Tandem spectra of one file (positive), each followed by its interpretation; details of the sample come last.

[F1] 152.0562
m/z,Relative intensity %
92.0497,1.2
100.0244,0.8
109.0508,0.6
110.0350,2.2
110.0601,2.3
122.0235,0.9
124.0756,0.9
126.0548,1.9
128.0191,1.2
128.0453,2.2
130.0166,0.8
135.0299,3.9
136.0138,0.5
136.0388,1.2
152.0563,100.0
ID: The ion is C5H6N5O+. Eluted at 0.3 min.

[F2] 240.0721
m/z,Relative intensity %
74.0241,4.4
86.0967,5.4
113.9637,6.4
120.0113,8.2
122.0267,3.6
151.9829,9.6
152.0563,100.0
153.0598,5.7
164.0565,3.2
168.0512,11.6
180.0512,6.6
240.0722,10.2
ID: [M+H]+ of C8H9N5O4, probably 9-Carboxymethoxymethylguanine, Nc1nc2c(ncn2COCC(=O)O)c(=O)[nH]1. (p = 0.71). Eluted at 0.4 min.
Assigned peaks: m/z 74.0241 C2H4NO2+; m/z 152.0563 C5H6N5O+ protonated guanine; m/z 168.0512 C5H6N5O2+ (loss of C3H4O2); m/z 180.0512 C6H6N5O2+ from *OCn1cnc2c(=O)[nH]c(N)nc21; m/z 240.0722 precursor
Candidates for C8H9N5O4 [M+H]+, with the chance of each: 0.71 9-Carboxymethoxymethylguanine, Nc1nc2c(ncn2COCC(=O)O)c(=O)[nH]1; 0.29 other

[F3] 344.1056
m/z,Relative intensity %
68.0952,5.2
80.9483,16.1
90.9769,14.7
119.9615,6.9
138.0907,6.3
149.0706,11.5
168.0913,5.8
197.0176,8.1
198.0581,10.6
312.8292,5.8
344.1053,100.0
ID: Best ion formula, uncertain: C17H18N3O3S+. A better scan would help confirm this. Eluted at 2.8 min.

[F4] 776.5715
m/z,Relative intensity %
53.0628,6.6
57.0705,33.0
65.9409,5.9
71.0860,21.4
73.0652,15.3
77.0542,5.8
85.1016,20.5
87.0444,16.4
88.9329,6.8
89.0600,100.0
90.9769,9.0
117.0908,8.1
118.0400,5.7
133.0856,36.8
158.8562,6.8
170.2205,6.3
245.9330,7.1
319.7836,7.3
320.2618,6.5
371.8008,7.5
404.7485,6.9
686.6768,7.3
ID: Ion C38H82NO14+, likely [M+NH4]+ of C38H78O14; structure open. (p = 0.88). Eluted at 5.8 min.
Assigned peaks: m/z 57.0705 C4H9+; m/z 71.0860 C5H11+; m/z 73.0652 C4H9O+; m/z 85.1016 C6H13+; m/z 87.0444 C4H7O2+; m/z 89.0600 C4H9O2+; m/z 117.0908 C6H13O2+; m/z 133.0856 C6H13O3+
Candidates for C38H78O14 [M+NH4]+, with the chance of each: 0.47 CCCCCCCCCCCCOCCOCCOCCOCCOCCOCCOCCOCCOCCOCCOCCOCCOCCO; 0.53 other

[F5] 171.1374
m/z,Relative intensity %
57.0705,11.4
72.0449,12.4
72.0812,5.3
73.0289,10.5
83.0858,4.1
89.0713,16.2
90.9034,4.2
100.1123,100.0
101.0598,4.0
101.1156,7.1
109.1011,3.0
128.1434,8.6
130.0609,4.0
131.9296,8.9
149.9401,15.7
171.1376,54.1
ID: Best ion formula, uncertain: C10H19O2+. Possibly formed in the source. Some main peaks are unassigned, so the spectrum may be mixed. Eluted at 6.6 min.

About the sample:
Sample origin: Homo sapiens
Acquired on: Q Exactive
Run details: material: blood plasma
Title: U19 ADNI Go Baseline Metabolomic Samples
